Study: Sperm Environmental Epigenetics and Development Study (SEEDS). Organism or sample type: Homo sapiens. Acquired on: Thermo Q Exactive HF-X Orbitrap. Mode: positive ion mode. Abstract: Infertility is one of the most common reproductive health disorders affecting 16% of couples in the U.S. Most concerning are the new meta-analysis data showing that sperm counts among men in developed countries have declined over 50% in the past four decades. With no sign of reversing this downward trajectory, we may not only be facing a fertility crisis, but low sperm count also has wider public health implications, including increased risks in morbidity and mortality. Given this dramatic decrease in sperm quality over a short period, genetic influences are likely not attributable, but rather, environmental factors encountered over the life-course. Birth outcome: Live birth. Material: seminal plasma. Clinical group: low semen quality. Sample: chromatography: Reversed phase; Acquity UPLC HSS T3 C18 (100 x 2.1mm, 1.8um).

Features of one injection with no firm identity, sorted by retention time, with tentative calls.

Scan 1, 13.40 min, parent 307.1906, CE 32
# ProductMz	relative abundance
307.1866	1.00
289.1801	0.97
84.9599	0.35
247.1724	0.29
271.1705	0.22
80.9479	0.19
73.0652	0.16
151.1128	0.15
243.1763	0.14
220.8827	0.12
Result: Precursor loses H2O to 289.1801, 2 H2O to 271.1705. By mass alone: 73.0652 C4H9O+.

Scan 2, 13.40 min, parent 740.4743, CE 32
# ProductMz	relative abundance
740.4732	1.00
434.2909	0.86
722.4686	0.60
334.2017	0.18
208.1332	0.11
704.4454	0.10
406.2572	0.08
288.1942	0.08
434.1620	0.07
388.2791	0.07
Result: Candidate ion formulas, none certain: C40H70NO9S+ 0.10.

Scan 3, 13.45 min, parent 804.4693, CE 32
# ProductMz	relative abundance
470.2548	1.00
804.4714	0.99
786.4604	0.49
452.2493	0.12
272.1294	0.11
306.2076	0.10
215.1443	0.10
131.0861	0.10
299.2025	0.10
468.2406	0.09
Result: Precursor loses H2O to 786.4604. By mass alone: 131.0861 C10H11+.

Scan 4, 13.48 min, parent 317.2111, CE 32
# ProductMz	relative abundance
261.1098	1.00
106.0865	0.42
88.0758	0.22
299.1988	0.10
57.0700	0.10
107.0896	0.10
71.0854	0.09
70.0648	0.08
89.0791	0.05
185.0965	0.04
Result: Composition C20H29O3+; not identified further. A better scan would help confirm this. The spectrum may be mixed.

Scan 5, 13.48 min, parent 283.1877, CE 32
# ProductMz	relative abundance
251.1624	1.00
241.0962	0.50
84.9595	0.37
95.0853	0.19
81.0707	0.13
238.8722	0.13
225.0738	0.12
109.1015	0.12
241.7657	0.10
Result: Precursor loses CH4O to 251.1624.

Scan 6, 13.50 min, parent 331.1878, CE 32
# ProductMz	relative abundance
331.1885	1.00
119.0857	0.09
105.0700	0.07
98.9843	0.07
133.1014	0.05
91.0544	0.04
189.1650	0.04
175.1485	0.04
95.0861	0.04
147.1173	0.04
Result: Likely formula C18H28O4 ([M+Na]+, ion C18H28NaO4+).
Assigned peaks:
91.0544 = C7H7+
95.0861 = C7H11+
105.0700 = C8H9+
119.0857 = C9H11+
133.1014 = C10H13+
147.1173 = C11H15+
175.1485 = C13H19+
189.1650 = C14H21+
331.1885 = C18H28NaO4+ (precursor)

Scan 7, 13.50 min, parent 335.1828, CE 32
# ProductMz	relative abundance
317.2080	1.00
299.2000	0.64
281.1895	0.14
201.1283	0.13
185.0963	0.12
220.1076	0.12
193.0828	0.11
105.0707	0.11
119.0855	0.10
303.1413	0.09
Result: Best ion formula, uncertain: C17H28NaO5+. This spectrum alone may not be enough to confirm it. The spectrum may be mixed.

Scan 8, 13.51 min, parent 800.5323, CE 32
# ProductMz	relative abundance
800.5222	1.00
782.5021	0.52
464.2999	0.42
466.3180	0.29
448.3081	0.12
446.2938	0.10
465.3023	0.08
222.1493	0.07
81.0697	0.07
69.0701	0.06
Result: By mass alone: 81.0697 C6H9+, 69.0701 C5H9+.

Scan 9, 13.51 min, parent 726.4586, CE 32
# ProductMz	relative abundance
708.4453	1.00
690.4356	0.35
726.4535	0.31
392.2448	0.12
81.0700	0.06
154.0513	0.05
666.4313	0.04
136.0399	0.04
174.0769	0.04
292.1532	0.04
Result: Best ion formula, uncertain: C42H64NO9+.
Assigned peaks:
81.0700 = C6H9+
136.0399 = C7H6NO2+
174.0769 = C7H12NO4+
392.2448 = C22H34NO5+
690.4356 = C42H60NO7+ (loss of 2 H2O)
708.4453 = C42H62NO8+ (loss of H2O)
726.4535 = C42H64NO9+ (precursor)

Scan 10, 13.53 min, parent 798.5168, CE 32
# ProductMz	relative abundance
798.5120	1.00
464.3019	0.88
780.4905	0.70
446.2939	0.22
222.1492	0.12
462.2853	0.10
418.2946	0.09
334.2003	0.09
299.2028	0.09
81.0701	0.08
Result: By mass alone: 81.0701 C6H9+.

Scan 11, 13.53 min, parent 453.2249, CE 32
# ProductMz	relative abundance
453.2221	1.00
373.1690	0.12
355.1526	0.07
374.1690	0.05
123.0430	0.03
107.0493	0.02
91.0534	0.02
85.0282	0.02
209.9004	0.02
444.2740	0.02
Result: By mass alone: 107.0493 C7H7O+, 85.0282 C4H5O2+.

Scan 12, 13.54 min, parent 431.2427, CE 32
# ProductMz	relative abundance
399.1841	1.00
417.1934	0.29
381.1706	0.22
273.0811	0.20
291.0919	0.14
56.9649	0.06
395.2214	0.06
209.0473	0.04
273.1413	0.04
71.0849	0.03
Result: Best ion formula, uncertain: C25H35O6+. This ion alone may not settle the call. Some main peaks are unassigned, so the spectrum may be mixed.

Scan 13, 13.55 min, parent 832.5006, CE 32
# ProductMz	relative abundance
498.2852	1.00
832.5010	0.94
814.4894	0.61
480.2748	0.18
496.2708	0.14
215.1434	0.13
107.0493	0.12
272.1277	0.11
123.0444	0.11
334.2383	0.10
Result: Precursor loses H2O to 814.4894. By mass alone: 123.0444 C7H7O2+, 107.0493 C7H7O+.

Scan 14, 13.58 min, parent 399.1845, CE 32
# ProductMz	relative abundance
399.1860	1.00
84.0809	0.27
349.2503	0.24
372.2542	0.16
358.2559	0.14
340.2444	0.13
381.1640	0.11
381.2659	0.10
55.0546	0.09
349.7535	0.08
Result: By mass alone: 84.0809 C5H10N+, 55.0546 C4H7+. The spectrum may be mixed.

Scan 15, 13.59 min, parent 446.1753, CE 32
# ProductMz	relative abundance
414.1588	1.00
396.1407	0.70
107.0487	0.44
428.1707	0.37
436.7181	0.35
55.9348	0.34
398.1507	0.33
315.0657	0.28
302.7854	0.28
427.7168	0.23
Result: Unassigned.

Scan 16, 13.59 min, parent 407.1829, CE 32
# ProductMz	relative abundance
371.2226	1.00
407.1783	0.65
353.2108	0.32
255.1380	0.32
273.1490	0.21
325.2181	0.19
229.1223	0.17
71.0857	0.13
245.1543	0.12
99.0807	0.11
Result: By mass alone: 99.0807 C6H11O+, 71.0857 C5H11+.

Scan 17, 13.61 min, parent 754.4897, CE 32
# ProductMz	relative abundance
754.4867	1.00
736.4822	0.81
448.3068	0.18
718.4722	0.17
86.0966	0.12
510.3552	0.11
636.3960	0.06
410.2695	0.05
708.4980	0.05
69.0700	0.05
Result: By mass alone: 86.0966 C5H12N+, 69.0700 C5H9+.

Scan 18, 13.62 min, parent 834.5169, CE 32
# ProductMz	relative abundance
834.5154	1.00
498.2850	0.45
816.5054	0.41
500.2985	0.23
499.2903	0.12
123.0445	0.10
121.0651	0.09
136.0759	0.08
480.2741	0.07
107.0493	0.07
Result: Precursor loses H2O to 816.5054. By mass alone: 136.0759 C8H10NO+, 123.0445 C7H7O2+, 121.0651 C8H9O+, 107.0493 C7H7O+.

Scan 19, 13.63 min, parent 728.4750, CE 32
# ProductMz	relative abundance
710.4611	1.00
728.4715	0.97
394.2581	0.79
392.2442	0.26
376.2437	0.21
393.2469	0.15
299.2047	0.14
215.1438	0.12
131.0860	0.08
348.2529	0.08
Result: Best ion formula, uncertain: C42H66NO9+.
Assigned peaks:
131.0860 = C10H11+
215.1438 = C15H19O+
348.2529 = C21H34NO3+
392.2442 = C22H34NO5+
393.2469 = C29H31N+•
394.2581 = C22H36NO5+
710.4611 = C42H64NO8+ (loss of H2O)
728.4715 = C42H66NO9+ (precursor)

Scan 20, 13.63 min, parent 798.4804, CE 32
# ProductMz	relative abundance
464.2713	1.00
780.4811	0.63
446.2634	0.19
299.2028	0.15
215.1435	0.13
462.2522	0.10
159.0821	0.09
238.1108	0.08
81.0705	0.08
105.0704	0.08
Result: By mass alone: 105.0704 C8H9+, 81.0705 C6H9+.

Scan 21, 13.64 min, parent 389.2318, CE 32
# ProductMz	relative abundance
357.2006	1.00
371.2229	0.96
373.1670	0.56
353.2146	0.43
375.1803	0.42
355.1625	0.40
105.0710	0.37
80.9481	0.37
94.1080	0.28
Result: Composition C23H33O5+; not identified further. A better scan would help confirm this.

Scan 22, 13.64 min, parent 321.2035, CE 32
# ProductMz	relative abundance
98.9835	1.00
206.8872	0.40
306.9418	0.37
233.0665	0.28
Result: Best ion formula, uncertain: C17H30NaO4+. This ion alone may not settle the call.

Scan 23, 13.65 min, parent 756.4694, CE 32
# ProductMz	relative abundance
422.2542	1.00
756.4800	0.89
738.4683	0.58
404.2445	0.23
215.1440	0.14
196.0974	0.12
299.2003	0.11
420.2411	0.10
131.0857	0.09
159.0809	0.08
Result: By mass alone: 131.0857 C10H11+.

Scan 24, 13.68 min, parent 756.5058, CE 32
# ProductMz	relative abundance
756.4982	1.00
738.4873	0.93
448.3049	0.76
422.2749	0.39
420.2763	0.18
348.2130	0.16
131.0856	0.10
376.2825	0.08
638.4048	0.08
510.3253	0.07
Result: By mass alone: 131.0856 C10H11+.

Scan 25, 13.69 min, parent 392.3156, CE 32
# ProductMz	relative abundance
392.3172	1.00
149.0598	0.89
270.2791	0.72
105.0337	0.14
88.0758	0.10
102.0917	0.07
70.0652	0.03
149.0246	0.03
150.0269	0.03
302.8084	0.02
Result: Best ion formula, uncertain: C24H42NO3+. Likely class: Benzene and substituted derivatives.
Assigned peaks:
88.0758 = C4H10NO+
102.0917 = C5H12NO+
105.0337 = C7H5O+
149.0598 = C9H9O2+
270.2791 = C17H36NO+
392.3172 = C24H42NO3+ (precursor)
Ranked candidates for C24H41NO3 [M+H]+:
CCCCCCCCCCCCCN(CCO)CCOC(=O)c1ccccc1 (in silico) 0.19
not listed 0.81

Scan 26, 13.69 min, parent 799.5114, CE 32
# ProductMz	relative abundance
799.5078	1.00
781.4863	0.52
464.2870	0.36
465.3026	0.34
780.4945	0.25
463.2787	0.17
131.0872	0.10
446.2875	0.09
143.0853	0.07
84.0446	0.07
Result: By mass alone: 143.0853 C11H11+, 84.0446 C4H6NO+.

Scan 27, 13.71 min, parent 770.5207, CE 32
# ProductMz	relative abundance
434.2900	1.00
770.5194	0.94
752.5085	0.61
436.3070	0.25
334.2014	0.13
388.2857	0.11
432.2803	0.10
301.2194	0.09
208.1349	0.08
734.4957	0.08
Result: Unknown.

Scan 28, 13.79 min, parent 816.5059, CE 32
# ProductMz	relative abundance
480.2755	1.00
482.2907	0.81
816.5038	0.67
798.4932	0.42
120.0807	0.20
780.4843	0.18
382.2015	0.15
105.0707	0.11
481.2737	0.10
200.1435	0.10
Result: Precursor loses 2 H2O to 780.4843. By mass alone: 120.0807 C8H10N+.

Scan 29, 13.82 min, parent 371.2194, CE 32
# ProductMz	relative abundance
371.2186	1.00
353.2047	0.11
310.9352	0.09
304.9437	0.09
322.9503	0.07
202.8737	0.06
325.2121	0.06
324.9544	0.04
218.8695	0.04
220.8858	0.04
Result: Best ion formula, uncertain: C21H32NaO4+. This ion alone may not settle the call.

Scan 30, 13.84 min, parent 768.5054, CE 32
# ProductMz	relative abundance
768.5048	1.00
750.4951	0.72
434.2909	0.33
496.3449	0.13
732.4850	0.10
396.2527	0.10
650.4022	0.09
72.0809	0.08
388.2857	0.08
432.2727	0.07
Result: Precursor loses H2O to 750.4951, 2 H2O to 732.4850. By mass alone: 72.0809 C4H10N+.

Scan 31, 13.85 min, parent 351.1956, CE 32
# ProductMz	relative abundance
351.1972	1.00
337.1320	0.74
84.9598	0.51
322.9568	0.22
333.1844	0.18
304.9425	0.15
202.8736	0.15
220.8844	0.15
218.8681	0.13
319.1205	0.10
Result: Composition C23H27O3+; not identified further. This ion alone may not settle the call. Some main peaks are unassigned, so the spectrum may be mixed. The spectrum may be mixed.

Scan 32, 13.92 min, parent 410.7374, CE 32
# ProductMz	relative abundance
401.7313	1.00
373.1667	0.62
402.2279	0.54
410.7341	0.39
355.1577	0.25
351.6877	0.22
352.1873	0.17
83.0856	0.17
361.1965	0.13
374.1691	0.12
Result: By mass alone: 83.0856 C6H11+.

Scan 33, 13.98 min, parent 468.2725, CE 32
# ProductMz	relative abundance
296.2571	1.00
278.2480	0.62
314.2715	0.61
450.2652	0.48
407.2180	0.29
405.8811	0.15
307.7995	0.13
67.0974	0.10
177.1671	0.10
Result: Unassigned.

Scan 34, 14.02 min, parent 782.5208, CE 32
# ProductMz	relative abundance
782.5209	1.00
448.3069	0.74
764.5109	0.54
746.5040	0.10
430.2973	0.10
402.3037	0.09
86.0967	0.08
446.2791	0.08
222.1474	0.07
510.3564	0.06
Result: Precursor loses H2O to 764.5109. By mass alone: 86.0967 C5H12N+.
